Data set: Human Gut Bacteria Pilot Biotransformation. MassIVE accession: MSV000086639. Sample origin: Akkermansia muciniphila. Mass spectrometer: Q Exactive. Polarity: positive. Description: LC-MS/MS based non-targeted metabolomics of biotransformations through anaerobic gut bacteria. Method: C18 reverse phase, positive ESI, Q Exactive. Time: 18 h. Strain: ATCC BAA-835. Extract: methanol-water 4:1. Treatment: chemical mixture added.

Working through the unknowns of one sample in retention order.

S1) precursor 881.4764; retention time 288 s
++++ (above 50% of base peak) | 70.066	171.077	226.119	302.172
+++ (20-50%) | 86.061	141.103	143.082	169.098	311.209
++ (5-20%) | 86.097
Fragments with one fitting formula: 171.077 C7H11N2O3+, 169.098 C8H13N2O2+, 143.082 C6H11N2O2+, 141.103 C7H13N2O+, 86.097 C5H12N+, 86.061 C4H8NO+. Possible markers: 86.097 (leucine or isoleucine immonium).

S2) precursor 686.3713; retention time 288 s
++++ (above 50% of base peak) | 70.066 [C4H8N+]
+++ (20-50%) | 86.097 [C5H12N+]	243.135 [C11H19N2O4+]
++ (5-20%) | 72.082 [C4H10N+]	120.081 [C8H10N+]	155.082 [C7H11N2O2+]	175.120 [C6H15N4O2+]	215.140 [C10H19N2O3+]	231.097 [C7H13N5O4+•]	244.138
Ion formula probably C30H52N7O11+. Another ion of the same compound would help confirm this. Confidence 0.53.

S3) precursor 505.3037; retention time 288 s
++++ (above 50% of base peak) | 70.066 [C4H8N+]	229.155 [C11H21N2O3+]
++ (5-20%) | 86.097 [C5H12N+]	136.076 [C8H10NO+]	249.160 [C14H21N2O2+]
Tentatively CCC(C)C(NC(=O)C1CCCN1C(=O)C(NC(=O)C(N)Cc1ccc(O)cc1)C(C)CC)C(=O)O or a related isomer (C26H40N4O6, [M+H]+). Confidence 0.53.

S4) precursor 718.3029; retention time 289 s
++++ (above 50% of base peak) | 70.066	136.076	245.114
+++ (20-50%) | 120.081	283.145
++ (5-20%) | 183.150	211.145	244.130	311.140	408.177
Fragments with one fitting formula: 136.076 C8H10NO+, 120.081 C8H10N+. Possible markers: 136.076 (tyrosine immonium), 120.081 (phenylalanine immonium).

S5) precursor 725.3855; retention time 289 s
++++ (above 50% of base peak) | 70.066 [C4H8N+]	212.104 [C9H14N3O3+]	286.177 [C13H24N3O4+]
+++ (20-50%) | 183.150 [C10H19N2O+]	211.145 [C11H19N2O2+]
++ (5-20%) | 86.097 [C5H12N+]	167.082 [C8H11N2O2+]	184.109 [C8H14N3O2+]	195.077 [C9H11N2O3+]	201.124 [C9H17N2O3+]
Ion formula probably C32H53N8O11+. Confidence 0.79.

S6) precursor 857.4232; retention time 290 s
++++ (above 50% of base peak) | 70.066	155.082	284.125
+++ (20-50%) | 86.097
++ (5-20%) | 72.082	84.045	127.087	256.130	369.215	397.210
Fragments with one fitting formula: 155.082 C7H11N2O2+, 127.087 C6H11N2O+, 86.097 C5H12N+, 84.045 C4H6NO+, 72.082 C4H10N+. Possible markers: 86.097 (leucine or isoleucine immonium).

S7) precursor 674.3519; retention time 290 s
++++ (above 50% of base peak) | 70.066 [C4H8N+]
+++ (20-50%) | 120.081 [C8H10N+]
++ (5-20%) | 86.097 [C5H12N+]	115.087 [C5H11N2O+]	173.093 [C7H13N2O3+]	183.150 [C10H19N2O+]	217.134 [C13H17N2O+]	226.119 [C10H16N3O3+]	245.129 [C14H17N2O2+]
+ (below 5%) | 211.145 [C11H19N2O2+]
Tentatively CC(C)C(NC(=O)C(CO)NC(=O)C(CCC(N)=O)NC(=O)C1CCCN1C(=O)C1CCCN1C(=O)C(N)Cc1ccccc1)C(=O)O or a related isomer (C32H47N7O9, [M+H]+). Likely class: Polypeptides. Confidence 0.68.
Structure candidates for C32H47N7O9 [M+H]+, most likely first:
- CC(C)C(NC(=O)C(CO)NC(=O)C(CCC(N)=O)NC(=O)C1CCCN1C(=O)C1CCCN1C(=O)C(N)Cc1ccccc1)C(=O)O 0.68
- other 0.32

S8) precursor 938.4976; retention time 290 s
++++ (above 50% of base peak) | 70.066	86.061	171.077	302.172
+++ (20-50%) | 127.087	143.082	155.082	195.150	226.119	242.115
Fragments with one fitting formula: 171.077 C7H11N2O3+, 155.082 C7H11N2O2+, 143.082 C6H11N2O2+, 127.087 C6H11N2O+, 86.061 C4H8NO+.
